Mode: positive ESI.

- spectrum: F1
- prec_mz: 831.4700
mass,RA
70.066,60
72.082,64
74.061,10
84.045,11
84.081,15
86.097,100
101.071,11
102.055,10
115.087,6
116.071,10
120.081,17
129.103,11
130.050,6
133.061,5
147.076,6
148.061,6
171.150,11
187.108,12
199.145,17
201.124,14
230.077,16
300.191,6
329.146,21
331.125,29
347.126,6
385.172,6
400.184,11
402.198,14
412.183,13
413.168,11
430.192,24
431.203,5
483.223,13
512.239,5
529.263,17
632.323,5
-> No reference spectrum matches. No confident formula. Small ions: 171.150 C9H19N2O+, 148.061 C5H10NO4+, 147.076 C5H11N2O3+, 130.050 C5H8NO3+, 129.103 C6H13N2O+, 116.071 C5H10NO2+, 115.087 C5H11N2O+, 102.055 C4H8NO2+, 101.071 C4H9N2O+, 86.097 C5H12N+, 84.081 C5H10N+, 84.045 C4H6NO+, 72.082 C4H10N+, 70.066 C4H8N+. Often a marker: 86.097 (leucine or isoleucine immonium), 84.081 (lysine or pipecolate immonium), 70.066 (proline immonium); isomers are possible. Retention 7.2 min.

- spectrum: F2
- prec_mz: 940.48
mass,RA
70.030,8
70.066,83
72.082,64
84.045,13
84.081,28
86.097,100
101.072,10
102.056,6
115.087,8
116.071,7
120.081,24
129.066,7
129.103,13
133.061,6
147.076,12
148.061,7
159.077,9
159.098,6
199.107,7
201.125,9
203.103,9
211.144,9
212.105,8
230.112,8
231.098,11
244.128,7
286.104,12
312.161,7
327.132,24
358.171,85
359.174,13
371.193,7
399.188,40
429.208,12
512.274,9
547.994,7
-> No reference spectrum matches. No confident formula. Small ions: 159.077 C6H11N2O3+, 147.076 C5H11N2O3+, 129.103 C6H13N2O+, 129.066 C5H9N2O2+, 116.071 C5H10NO2+, 115.087 C5H11N2O+, 101.072 C4H9N2O+, 86.097 C5H12N+, 84.081 C5H10N+, 84.045 C4H6NO+, 72.082 C4H10N+, 70.066 C4H8N+. Often a marker: 86.097 (leucine or isoleucine immonium), 84.081 (lysine or pipecolate immonium), 70.066 (proline immonium); isomers are possible. Retention 7.2 min.

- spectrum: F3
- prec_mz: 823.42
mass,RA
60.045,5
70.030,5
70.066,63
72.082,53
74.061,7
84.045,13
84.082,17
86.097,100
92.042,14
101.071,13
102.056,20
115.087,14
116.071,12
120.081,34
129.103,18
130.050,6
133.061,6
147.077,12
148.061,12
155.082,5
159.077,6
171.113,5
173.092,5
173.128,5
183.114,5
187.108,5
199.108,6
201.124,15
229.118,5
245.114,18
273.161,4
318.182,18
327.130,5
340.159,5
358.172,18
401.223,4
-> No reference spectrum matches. No confident formula. Small ions: 159.077 C6H11N2O3+, 147.077 C5H11N2O3+, 130.050 C5H8NO3+, 129.103 C6H13N2O+, 116.071 C5H10NO2+, 115.087 C5H11N2O+, 102.056 C4H8NO2+, 101.071 C4H9N2O+, 86.097 C5H12N+, 84.082 C5H10N+, 84.045 C4H6NO+, 74.061 C3H8NO+, 72.082 C4H10N+, 70.066 C4H8N+, 60.045 C2H6NO+. Often a marker: 86.097 (leucine or isoleucine immonium), 84.082 (lysine or pipecolate immonium), 70.066 (proline immonium); isomers are possible. Retention 7.3 min.

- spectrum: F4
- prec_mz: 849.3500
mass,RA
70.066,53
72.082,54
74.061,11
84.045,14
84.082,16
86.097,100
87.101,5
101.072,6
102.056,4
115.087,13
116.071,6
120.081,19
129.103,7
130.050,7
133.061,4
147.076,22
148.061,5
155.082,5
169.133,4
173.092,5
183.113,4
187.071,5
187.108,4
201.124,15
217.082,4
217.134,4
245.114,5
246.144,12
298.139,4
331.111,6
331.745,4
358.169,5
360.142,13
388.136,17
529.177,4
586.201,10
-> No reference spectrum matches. No confident formula. Small ions: 147.076 C5H11N2O3+, 130.050 C5H8NO3+, 129.103 C6H13N2O+, 116.071 C5H10NO2+, 115.087 C5H11N2O+, 101.072 C4H9N2O+, 86.097 C5H12N+, 84.082 C5H10N+, 84.045 C4H6NO+, 74.061 C3H8NO+, 72.082 C4H10N+, 70.066 C4H8N+. Often a marker: 86.097 (leucine or isoleucine immonium), 84.082 (lysine or pipecolate immonium), 70.066 (proline immonium); isomers are possible. Retention 7.3 min.

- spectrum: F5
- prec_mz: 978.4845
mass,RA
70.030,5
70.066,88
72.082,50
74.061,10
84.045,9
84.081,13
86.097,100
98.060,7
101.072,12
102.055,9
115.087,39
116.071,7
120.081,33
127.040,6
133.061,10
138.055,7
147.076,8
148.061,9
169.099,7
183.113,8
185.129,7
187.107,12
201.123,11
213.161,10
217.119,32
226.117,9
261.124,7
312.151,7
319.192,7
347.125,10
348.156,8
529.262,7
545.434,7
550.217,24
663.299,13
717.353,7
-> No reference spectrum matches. No confident formula. Small ions: 147.076 C5H11N2O3+, 127.040 C6H7O3+, 116.071 C5H10NO2+, 115.087 C5H11N2O+, 102.055 C4H8NO2+, 101.072 C4H9N2O+, 86.097 C5H12N+, 84.081 C5H10N+, 84.045 C4H6NO+, 74.061 C3H8NO+, 72.082 C4H10N+, 70.066 C4H8N+, 70.030 C3H4NO+. Often a marker: 86.097 (leucine or isoleucine immonium), 70.066 (proline immonium); isomers are possible. Retention 7.3 min.

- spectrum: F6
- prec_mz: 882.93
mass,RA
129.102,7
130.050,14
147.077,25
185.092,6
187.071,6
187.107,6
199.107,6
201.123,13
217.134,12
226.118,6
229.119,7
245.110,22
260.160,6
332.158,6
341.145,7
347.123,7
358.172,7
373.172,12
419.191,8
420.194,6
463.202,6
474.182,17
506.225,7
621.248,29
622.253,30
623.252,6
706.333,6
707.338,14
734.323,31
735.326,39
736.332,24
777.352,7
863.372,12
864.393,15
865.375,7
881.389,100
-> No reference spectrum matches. No confident formula. Small ions: 147.077 C5H11N2O3+, 130.050 C5H8NO3+. Retention 7.3 min.

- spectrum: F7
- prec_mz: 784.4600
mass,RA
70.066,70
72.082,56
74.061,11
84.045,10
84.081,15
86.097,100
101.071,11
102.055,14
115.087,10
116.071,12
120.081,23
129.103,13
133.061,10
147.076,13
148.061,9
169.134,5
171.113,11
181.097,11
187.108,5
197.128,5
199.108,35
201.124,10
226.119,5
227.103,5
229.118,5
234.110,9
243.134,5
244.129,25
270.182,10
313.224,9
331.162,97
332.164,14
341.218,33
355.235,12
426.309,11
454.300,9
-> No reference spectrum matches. No confident formula. Small ions: 147.076 C5H11N2O3+, 129.103 C6H13N2O+, 116.071 C5H10NO2+, 115.087 C5H11N2O+, 102.055 C4H8NO2+, 101.071 C4H9N2O+, 86.097 C5H12N+, 84.081 C5H10N+, 84.045 C4H6NO+, 74.061 C3H8NO+, 72.082 C4H10N+, 70.066 C4H8N+. Often a marker: 86.097 (leucine or isoleucine immonium), 84.081 (lysine or pipecolate immonium), 70.066 (proline immonium); isomers are possible. Retention 7.3 min.

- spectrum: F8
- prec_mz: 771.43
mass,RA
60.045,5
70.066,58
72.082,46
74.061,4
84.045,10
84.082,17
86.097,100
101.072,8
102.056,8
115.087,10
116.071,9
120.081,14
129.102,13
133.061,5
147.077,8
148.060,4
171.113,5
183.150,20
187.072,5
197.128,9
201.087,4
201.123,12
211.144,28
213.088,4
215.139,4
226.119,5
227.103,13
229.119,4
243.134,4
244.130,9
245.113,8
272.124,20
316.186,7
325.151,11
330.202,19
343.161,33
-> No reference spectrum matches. No confident formula. Small ions: 147.077 C5H11N2O3+, 129.102 C6H13N2O+, 116.071 C5H10NO2+, 115.087 C5H11N2O+, 102.056 C4H8NO2+, 101.072 C4H9N2O+, 86.097 C5H12N+, 84.082 C5H10N+, 84.045 C4H6NO+, 72.082 C4H10N+, 70.066 C4H8N+. Often a marker: 86.097 (leucine or isoleucine immonium), 84.082 (lysine or pipecolate immonium), 70.066 (proline immonium); isomers are possible. Retention 7.3 min.

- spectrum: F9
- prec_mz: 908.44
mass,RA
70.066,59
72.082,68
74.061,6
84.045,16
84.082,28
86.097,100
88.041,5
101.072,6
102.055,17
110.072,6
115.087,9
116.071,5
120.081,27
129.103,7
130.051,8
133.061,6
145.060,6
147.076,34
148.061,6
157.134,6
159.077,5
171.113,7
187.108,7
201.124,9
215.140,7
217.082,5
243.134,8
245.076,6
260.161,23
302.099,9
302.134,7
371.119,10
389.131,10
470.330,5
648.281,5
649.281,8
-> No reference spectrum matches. No confident formula. Small ions: 159.077 C6H11N2O3+, 157.134 C8H17N2O+, 147.076 C5H11N2O3+, 130.051 C5H8NO3+, 129.103 C6H13N2O+, 116.071 C5H10NO2+, 115.087 C5H11N2O+, 110.072 C5H8N3+, 102.055 C4H8NO2+, 101.072 C4H9N2O+, 86.097 C5H12N+, 84.082 C5H10N+, 84.045 C4H6NO+, 74.061 C3H8NO+, 72.082 C4H10N+, 70.066 C4H8N+. Often a marker: 86.097 (leucine or isoleucine immonium), 84.082 (lysine or pipecolate immonium), 84.045 (glutamate or glutamine fragment); isomers are possible. Retention 7.3 min.

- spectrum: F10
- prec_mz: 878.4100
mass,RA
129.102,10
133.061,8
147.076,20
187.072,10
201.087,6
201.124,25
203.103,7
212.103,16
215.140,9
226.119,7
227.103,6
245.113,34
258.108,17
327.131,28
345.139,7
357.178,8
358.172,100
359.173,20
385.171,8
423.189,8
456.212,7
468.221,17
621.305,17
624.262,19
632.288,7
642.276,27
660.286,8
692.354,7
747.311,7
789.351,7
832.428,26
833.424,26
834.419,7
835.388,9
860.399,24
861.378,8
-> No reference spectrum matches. No confident formula. Small ions: 147.076 C5H11N2O3+, 129.102 C6H13N2O+. Retention 7.3 min.

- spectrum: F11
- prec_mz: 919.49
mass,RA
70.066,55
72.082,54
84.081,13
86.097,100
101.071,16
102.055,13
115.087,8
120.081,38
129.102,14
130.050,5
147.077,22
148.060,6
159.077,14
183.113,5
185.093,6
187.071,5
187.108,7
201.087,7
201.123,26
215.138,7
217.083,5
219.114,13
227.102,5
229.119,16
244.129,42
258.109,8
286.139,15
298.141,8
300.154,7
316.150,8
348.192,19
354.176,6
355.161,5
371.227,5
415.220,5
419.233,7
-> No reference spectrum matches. No confident formula. Small ions: 159.077 C6H11N2O3+, 147.077 C5H11N2O3+, 129.102 C6H13N2O+, 115.087 C5H11N2O+, 102.055 C4H8NO2+, 101.071 C4H9N2O+, 86.097 C5H12N+, 84.081 C5H10N+, 72.082 C4H10N+, 70.066 C4H8N+. Often a marker: 86.097 (leucine or isoleucine immonium), 70.066 (proline immonium); isomers are possible. Retention 7.3 min.

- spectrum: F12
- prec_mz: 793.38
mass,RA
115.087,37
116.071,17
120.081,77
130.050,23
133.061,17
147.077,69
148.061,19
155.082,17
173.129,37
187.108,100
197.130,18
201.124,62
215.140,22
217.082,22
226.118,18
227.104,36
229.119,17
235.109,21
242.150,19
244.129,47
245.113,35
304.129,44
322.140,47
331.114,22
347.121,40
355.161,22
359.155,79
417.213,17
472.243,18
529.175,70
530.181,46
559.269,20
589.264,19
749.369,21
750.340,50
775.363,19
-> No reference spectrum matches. No confident formula. Small ions: 147.077 C5H11N2O3+, 130.050 C5H8NO3+, 116.071 C5H10NO2+, 115.087 C5H11N2O+. Retention 7.3 min.

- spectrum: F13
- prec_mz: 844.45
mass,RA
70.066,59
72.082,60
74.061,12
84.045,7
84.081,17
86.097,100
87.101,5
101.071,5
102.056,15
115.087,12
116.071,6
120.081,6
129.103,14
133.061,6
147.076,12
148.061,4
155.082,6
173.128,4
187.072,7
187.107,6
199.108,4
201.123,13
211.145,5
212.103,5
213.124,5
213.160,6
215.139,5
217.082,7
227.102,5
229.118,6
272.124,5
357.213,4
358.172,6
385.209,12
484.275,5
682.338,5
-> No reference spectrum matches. No confident formula. Small ions: 147.076 C5H11N2O3+, 129.103 C6H13N2O+, 116.071 C5H10NO2+, 115.087 C5H11N2O+, 102.056 C4H8NO2+, 101.071 C4H9N2O+, 86.097 C5H12N+, 84.081 C5H10N+, 84.045 C4H6NO+, 74.061 C3H8NO+, 72.082 C4H10N+, 70.066 C4H8N+. Often a marker: 86.097 (leucine or isoleucine immonium), 84.081 (lysine or pipecolate immonium), 70.066 (proline immonium); isomers are possible. Retention 7.3 min.

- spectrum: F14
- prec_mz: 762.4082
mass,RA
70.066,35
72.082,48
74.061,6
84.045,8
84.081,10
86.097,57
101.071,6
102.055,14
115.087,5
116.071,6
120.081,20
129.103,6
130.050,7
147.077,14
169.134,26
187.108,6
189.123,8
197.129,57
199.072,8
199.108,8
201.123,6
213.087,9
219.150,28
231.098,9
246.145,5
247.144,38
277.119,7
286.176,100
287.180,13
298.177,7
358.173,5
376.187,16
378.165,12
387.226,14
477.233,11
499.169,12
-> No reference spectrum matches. No confident formula. Small ions: 147.077 C5H11N2O3+, 130.050 C5H8NO3+, 129.103 C6H13N2O+, 116.071 C5H10NO2+, 115.087 C5H11N2O+, 102.055 C4H8NO2+, 101.071 C4H9N2O+, 86.097 C5H12N+, 84.081 C5H10N+, 84.045 C4H6NO+, 74.061 C3H8NO+, 72.082 C4H10N+, 70.066 C4H8N+. Often a marker: 86.097 (leucine or isoleucine immonium), 70.066 (proline immonium); isomers are possible. Retention 7.3 min.

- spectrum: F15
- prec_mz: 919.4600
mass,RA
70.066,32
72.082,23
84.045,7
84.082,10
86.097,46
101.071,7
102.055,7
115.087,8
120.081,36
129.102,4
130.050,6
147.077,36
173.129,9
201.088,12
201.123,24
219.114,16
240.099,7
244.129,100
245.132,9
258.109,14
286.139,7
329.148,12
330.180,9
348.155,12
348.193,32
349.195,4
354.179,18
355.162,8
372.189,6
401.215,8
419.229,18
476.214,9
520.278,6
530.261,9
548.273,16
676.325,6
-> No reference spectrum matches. No confident formula. Small ions: 173.129 C8H17N2O2+, 147.077 C5H11N2O3+, 130.050 C5H8NO3+, 115.087 C5H11N2O+, 102.055 C4H8NO2+, 101.071 C4H9N2O+, 86.097 C5H12N+, 84.082 C5H10N+, 84.045 C4H6NO+, 72.082 C4H10N+, 70.066 C4H8N+. Often a marker: 86.097 (leucine or isoleucine immonium), 70.066 (proline immonium); isomers are possible. Retention 7.3 min.

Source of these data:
Sample origin: Nostoc punctiforme
MS platform: Q Exactive
Preparation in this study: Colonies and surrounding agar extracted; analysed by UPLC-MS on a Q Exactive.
Run details: genotype: wild type; strain: ATCC 29133 (PCC 73102)
Data set: Nostoc punctiforme ATCC 29133
